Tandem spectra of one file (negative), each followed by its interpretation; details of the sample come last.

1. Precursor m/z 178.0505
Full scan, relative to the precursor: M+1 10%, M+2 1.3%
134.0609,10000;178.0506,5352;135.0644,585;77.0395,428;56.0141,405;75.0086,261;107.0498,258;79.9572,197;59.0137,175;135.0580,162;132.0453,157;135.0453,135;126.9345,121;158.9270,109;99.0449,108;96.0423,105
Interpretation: [M-H]- of C9H9NO3; best candidate, uncertain: Hippuric acid, O=C(O)CNC(=O)c1ccccc1. Estimated probability 0.69. Observed at 211 s. CE 35.
Chance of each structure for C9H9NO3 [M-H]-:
  0.69 Hippuric acid, O=C(O)CNC(=O)c1ccccc1
  0.31 none of these
Fragment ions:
  56.0141 C2H2NO- (C7H6O2 lost)
  77.0395 C6H5- (C3H3NO3 lost)
  134.0609 C8H8NO- (CO2 lost)
  178.0506 C9H8NO3- precursor

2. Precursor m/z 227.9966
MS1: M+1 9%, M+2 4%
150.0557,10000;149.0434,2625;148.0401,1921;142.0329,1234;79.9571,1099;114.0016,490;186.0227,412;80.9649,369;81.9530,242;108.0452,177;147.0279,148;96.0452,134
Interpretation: Ion C8H6NO5S-, likely [M-H]- of C8H7NO5S; structure open. Some main peaks are unassigned, so the spectrum may be mixed. Observed at 210 s. CE 35.

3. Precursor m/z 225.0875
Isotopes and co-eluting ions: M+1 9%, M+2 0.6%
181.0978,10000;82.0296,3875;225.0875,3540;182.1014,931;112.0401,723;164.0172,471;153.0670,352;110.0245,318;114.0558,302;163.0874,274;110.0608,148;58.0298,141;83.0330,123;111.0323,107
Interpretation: [M-H]- of C10H14N2O4; probably PyroGlu-Pro, O=C1CCC(C(=O)N2CCCC2C(=O)O)N1 or a near isomer. Likely class: Carboxylic acids and derivatives. Estimated probability 0.85. Observed at 211 s. CE 35.
Chance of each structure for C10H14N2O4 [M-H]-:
  0.85 PyroGlu-Pro, O=C1CCC(C(=O)N2CCCC2C(=O)O)N1
  0.05 CC1NC(C(=O)N2CCCC2C(=O)O)=CO1
  0.10 none of these
Fragment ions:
  82.0296 C4H4NO- (C6H9NO3 lost)
  112.0401 C5H6NO2- (C5H7NO2 lost)
  181.0978 C9H13N2O2- (CO2 lost)
  225.0875 C10H13N2O4- precursor

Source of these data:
MS platform: Thermo Orbitrap Exploris 480
This injection: run type: pooled QC; material: Urine; chromatography: Reversed phase; ACQUITY UPLC HSS C18 (100 x 2.1mm,1.8um)
Dataset: Urine Metabolite Profiling in Indian Male Population at High Altitude using Liquid Chromatography – Mass Spectrometry: A Longitudinal Pilot Study
